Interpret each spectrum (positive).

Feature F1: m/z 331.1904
(127.052,0.034)
(147.118,0.041) <C11H15+>
(154.062,0.032) <C8H10O3+•>
(169.076,0.032)
(169.103,0.038)
(181.088,0.038)
(187.080,0.052)
(189.093,0.031)
(191.080,0.036)
(195.090,0.058)
(197.081,0.273) <C10H13O4+>
(200.084,0.037) <C13H12O2+•>
(205.085,0.078) <C12H13O3+>
(209.097,0.032)
(211.075,0.041)
(211.110,0.040)
(215.106,0.036) <C14H15O2+>
(219.098,0.060)
(221.131,0.067)
(231.101,0.038) <C14H15O3+>
(234.095,0.040)
(235.097,0.042) <C13H15O4+ loss of C7H12>
(237.115,0.058)
(239.109,0.066)
(253.153,0.053)
(255.104,0.069)
(257.118,0.041) <C16H17O3+ loss of C4H10O>
(267.132,0.069)
(271.166,0.041)
(281.152,0.054)
(285.186,0.079) <C19H25O2+ loss of CH2O2>
(299.163,0.132) <C19H23O3+ loss of CH4O>
(299.188,0.039)
(303.197,0.096) <C19H27O3+ loss of CO>
(313.179,0.187) <C20H25O3+ loss of H2O>
(331.190,1.000) <C20H27O4+ (precursor)>
Interpretation: Likely formula C20H26O4 ([M+H]+, ion C20H27O4+). Estimated probability 0.76. RT 566 s.

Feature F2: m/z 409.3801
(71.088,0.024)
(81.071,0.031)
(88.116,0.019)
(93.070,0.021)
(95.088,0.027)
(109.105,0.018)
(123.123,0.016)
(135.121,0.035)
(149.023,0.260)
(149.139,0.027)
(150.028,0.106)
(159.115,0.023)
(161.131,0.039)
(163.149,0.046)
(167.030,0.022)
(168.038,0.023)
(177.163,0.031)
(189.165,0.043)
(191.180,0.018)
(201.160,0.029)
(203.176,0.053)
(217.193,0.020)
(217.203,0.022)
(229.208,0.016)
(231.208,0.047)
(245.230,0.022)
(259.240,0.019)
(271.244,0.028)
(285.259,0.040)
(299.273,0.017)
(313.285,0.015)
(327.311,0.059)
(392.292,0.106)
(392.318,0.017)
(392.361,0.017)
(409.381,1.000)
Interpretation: Fragments with one fitting formula: 163.149 C12H19+, 93.070 C7H9+, 81.071 C6H9+. RT 569 s.

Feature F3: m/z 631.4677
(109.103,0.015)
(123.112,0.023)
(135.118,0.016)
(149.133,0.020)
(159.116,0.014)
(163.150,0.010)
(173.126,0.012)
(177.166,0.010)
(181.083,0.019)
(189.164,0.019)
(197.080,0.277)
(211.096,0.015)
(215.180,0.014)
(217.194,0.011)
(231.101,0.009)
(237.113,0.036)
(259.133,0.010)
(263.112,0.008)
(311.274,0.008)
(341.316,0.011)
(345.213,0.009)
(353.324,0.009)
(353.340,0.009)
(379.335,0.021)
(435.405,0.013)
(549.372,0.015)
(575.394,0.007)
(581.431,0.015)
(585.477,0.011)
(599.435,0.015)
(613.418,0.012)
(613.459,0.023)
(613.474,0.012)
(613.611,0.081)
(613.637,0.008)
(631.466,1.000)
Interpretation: Fragments with one fitting formula: 149.133 C11H17+, 135.118 C10H15+. Ranked ion formulas (unconfirmed): C37H63N2O6+, score 0.37. RT 570 s.

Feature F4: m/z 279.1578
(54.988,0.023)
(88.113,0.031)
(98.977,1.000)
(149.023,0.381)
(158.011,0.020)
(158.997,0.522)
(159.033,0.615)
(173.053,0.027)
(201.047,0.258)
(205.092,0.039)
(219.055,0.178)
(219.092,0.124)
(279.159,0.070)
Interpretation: Likely calcium adduct ion: CaC10H27N2O4+. Estimated probability 0.73. RT 582 s.

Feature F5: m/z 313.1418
(88.114,0.041)
(91.055,0.601) <C7H7+>
(93.037,0.064)
(118.082,0.038)
(121.028,0.102) <C7H5O2+>
(149.023,1.000) <C8H5O3+>
(205.085,0.295) <C12H13O3+>
(239.068,0.082)
(253.142,0.042)
(271.936,0.145)
(296.205,0.091)
Interpretation: Likely Benzyl butyl phthalate, CCCCOC(=O)c1ccccc1C(=O)OCc1ccccc1 or a close isomer (C19H20O4, [M+H]+). Estimated probability 0.80. RT 584 s.
Candidates for C19H20O4 [M+H]+, with the chance of each: Benzyl butyl phthalate, CCCCOC(=O)c1ccccc1C(=O)OCc1ccccc1: 44%; none of these: 56%

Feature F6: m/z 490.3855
(55.059,0.035)
(83.088,0.069)
(88.113,0.069) <C5H14N+>
(100.113,0.606) <C6H14N+>
(149.019,0.035)
(252.277,0.024)
(279.157,0.013)
(391.278,0.045)
(473.333,0.025)
(490.391,1.000) <C30H52NO4+ (precursor)>
Interpretation: Likely formula C30H51NO4 ([M+H]+, ion C30H52NO4+). A better scan would help confirm this. Estimated probability 0.72. RT 585 s.

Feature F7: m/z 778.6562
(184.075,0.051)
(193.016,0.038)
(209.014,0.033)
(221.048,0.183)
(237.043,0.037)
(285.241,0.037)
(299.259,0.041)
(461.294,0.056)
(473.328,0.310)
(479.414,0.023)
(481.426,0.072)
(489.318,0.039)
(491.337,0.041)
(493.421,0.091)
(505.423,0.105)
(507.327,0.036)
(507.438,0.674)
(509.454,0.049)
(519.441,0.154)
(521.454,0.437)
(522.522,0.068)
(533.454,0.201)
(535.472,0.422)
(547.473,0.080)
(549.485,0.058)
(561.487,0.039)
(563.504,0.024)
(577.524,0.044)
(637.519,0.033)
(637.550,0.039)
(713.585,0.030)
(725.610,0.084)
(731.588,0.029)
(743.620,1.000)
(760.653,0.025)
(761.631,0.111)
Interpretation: Neutral losses: NH3 to 761.631, H2O + NH3 to 743.620. RT 585 s.

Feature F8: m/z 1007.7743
(59.063,0.127)
(264.280,0.059)
(347.196,0.068) <C19H27N2O4+>
(601.511,0.060)
(623.519,0.091)
(647.463,0.093) <C42H63O5+>
(647.508,1.000)
(661.491,0.094) <C42H65N2O4+>
(662.526,0.094)
(695.500,0.660)
(819.536,0.035)
(837.638,0.070) <C56H85O5+>
(837.673,0.211)
(837.699,0.035)
(866.833,0.143)
(876.664,0.144) <C62H86NO2+>
(908.503,0.147)
(908.559,0.147)
(922.697,0.111) <C60H92NO6+ loss of C5H11N>
(925.702,0.352)
(947.687,0.150)
(948.714,0.450) <C62H94NO6+ loss of C3H9N>
(949.668,0.150)
(949.709,0.113) <C61H93N2O6+ loss of C4H10>
(963.651,0.076)
(972.804,0.152)
(975.746,0.285)
(992.734,0.115)
(992.765,0.077)
(992.796,0.326)
(1004.591,0.154)
Interpretation: Best ion formula, uncertain: C65H103N2O6+. This ion alone may not settle the call. Estimated probability 0.56. RT 586 s.

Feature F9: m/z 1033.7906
(59.063,0.020)
(373.209,0.040)
(625.532,0.039)
(892.828,0.047)
(913.587,0.126)
(913.619,0.032)
(913.632,0.079)
(937.525,0.048)
(938.565,0.508)
(948.657,0.079)
(948.718,0.834) <C66H94NO3+ loss of CH11NO3>
(951.717,0.117)
(951.738,0.055)
(951.780,0.048) <C64H103O5+ loss of C3H2N2O>
(956.552,0.032)
(973.661,0.081)
(973.716,0.261) <C64H95NO6+•>
(975.699,0.049)
(975.733,0.090) <C64H97NO6+•>
(998.826,0.099)
(998.991,0.050)
(999.683,0.050)
(999.727,0.215)
(999.754,0.058) <C66H99N2O5+ loss of CH6O>
(1000.811,0.099)
(1016.827,0.083)
(1033.794,1.000) <C67H105N2O6+ (precursor)>
Interpretation: Best ion formula, uncertain: C67H105N2O6+. This ion alone may not settle the call. Estimated probability 0.81. RT 591 s.

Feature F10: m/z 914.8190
(88.081,0.006)
(88.113,0.175)
(184.070,0.005)
(197.078,0.012)
(288.105,0.007)
(371.090,0.006)
(523.467,0.005)
(599.492,0.028) <C38H65NO4+•>
(599.522,0.010) <C36H71O6+>
(601.490,0.007)
(601.522,0.021) <C39H69O4+>
(603.518,0.009)
(627.538,0.007) <C41H71O4+>
(813.679,0.038)
(854.748,0.007)
(864.692,0.050)
(864.716,0.024)
(897.758,0.007)
(897.771,0.014)
(911.892,0.022)
(914.807,1.000)
Interpretation: The ion is C58H108NO6+. A better scan would help confirm this. Estimated probability 0.91. RT 597 s.

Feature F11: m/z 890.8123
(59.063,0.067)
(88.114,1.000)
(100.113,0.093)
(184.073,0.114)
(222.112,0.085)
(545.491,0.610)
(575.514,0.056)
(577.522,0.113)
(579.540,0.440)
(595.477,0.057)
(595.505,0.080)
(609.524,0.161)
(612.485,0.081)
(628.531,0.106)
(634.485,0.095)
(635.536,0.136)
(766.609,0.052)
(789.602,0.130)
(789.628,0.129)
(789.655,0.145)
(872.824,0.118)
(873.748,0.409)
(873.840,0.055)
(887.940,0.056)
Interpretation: Best ion formula, uncertain: C56H108NO6+. RT 611 s.

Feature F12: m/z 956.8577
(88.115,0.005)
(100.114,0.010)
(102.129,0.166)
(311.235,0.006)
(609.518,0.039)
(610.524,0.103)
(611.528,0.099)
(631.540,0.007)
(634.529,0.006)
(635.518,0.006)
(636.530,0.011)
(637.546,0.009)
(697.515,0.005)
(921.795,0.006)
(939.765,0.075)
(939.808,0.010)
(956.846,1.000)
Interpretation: Best ion formula, uncertain: C61H114NO6+. A better scan would help confirm this. RT 614 s.

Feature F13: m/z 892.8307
(88.113,0.426)
(311.236,0.043) <C22H31O+>
(547.505,1.000) <C36H67O3+>
(593.481,0.021)
(595.502,0.213)
(647.499,0.104)
(827.659,0.065)
(853.716,0.069)
(857.698,0.027)
(875.746,0.237)
Interpretation: Best ion formula, uncertain: C56H110NO6+. RT 621 s.

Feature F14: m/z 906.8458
(102.129,0.046)
(293.225,0.022)
(311.238,0.050) <C22H31O+>
(559.507,0.148)
(561.523,1.000) <C37H69O3+>
(609.523,0.243)
(611.538,0.059)
(647.500,0.134)
(649.521,0.026)
(889.760,0.307)
Interpretation: Likely formula C57H108O6 ([M+NH4]+, ion C57H112NO6+). Estimated probability 0.79. RT 621 s.

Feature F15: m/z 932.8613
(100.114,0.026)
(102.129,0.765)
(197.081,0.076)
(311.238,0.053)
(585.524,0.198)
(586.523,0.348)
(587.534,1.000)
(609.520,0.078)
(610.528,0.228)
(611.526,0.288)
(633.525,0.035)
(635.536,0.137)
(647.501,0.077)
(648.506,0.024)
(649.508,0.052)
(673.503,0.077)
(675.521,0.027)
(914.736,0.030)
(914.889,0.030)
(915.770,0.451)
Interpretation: Best ion formula, uncertain: C59H114NO6+. RT 623 s.

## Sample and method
Organism: Mus musculus
Study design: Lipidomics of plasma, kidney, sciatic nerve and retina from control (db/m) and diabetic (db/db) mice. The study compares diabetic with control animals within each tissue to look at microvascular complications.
Enos background: +/+
Material: kidney
Genotype: db/db
Health: diabetic
Data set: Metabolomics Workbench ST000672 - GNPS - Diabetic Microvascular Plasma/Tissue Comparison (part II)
